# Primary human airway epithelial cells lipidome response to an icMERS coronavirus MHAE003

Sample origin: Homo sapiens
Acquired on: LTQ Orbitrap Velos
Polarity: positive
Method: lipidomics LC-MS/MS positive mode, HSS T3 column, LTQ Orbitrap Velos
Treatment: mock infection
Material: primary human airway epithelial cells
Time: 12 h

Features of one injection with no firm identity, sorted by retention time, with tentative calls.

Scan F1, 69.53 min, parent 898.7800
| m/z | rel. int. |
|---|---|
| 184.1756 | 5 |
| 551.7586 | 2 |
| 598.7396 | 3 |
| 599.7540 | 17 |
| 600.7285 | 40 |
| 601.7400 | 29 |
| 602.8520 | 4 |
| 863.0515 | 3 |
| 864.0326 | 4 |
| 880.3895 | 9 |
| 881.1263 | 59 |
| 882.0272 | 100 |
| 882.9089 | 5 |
Composition C57H104NO6+; not identified further. This scan alone may not settle the call. Some main peaks are unassigned, so the spectrum may be mixed.

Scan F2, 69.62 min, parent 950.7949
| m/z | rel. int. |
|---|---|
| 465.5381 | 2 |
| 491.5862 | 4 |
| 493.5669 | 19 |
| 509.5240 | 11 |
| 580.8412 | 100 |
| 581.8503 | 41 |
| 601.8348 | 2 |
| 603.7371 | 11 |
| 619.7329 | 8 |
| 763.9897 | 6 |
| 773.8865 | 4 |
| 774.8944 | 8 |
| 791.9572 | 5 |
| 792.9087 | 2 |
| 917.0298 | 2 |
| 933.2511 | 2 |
Best ion formula, uncertain: C57H108NO9+. This scan alone may not settle the call. Some main peaks are unassigned, so the spectrum may be mixed.

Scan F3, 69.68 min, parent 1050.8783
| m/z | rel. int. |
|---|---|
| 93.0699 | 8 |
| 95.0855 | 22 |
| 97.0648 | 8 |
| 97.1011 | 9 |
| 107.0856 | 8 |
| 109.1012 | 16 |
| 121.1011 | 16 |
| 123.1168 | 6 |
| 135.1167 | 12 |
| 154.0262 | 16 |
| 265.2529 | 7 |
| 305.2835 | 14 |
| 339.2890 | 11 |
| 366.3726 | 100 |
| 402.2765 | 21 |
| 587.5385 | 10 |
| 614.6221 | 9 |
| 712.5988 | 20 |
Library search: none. Formula: undetermined. By mass alone: 135.1167 C10H15+, 123.1168 C9H15+, 121.1011 C9H13+, 109.1012 C8H13+, 107.0856 C8H11+, 97.1011 C7H13+, 95.0855 C7H11+, 93.0699 C7H9+.

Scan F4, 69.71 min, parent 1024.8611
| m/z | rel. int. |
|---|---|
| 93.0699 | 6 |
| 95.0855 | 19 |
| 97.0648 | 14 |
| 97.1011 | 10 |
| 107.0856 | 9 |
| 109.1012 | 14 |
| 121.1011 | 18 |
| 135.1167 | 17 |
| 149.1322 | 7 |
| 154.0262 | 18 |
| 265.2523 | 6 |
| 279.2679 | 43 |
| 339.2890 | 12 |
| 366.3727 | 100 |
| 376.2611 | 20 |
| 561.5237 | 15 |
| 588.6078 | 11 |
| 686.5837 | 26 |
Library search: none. Formula: undetermined. By mass alone: 149.1322 C11H17+, 135.1167 C10H15+, 121.1011 C9H13+, 109.1012 C8H13+, 107.0856 C8H11+, 97.1011 C7H13+, 95.0855 C7H11+, 93.0699 C7H9+.

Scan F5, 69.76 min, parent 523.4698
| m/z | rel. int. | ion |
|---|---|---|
| 95.0856 | 48 | C7H11+ |
| 97.1012 | 15 | C7H13+ |
| 109.1012 | 35 | C8H13+ |
| 111.1168 | 9 | C8H15+ |
| 123.1168 | 18 | C9H15+ |
| 125.1323 | 2 |  |
| 137.1324 | 10 | C10H17+ |
| 151.1481 | 3 | C11H19+ |
| 193.1945 | 3 | C14H25+ |
| 211.2053 | 17 | C14H27O+ |
| 221.2269 | 2 | C16H29+ |
| 239.2371 | 12 | C16H31O+ |
| 254.2842 | 9 |  |
| 255.2886 | 2 |  |
| 268.2998 | 5 |  |
| 282.3155 | 5 |  |
| 296.3303 | 2 |  |
| 523.4716 | 100 | C33H63O4+ precursor |
Best ion formula, uncertain: C33H63O4+.

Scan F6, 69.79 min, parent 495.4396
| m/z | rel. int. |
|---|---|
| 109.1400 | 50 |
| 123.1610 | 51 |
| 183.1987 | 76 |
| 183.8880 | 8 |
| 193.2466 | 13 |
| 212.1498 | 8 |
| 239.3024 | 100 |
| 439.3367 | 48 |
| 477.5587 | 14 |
Composition C31H59O4+; not identified further. This scan alone may not settle the call.

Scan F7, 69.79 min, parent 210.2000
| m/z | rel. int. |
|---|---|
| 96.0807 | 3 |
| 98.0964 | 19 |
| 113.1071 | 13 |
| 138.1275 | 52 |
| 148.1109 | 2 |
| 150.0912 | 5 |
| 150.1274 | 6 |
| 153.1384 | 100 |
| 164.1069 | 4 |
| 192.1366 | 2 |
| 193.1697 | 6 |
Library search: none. Formula: undetermined.

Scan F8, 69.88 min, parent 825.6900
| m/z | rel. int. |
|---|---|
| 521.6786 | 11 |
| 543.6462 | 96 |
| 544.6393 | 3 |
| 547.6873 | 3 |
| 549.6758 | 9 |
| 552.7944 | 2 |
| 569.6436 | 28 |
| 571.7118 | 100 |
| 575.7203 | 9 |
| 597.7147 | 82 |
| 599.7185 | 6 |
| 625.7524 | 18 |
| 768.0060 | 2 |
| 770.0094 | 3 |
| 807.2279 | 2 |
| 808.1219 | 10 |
Composition C51H94NaO6+; not identified further. This scan alone may not settle the call.
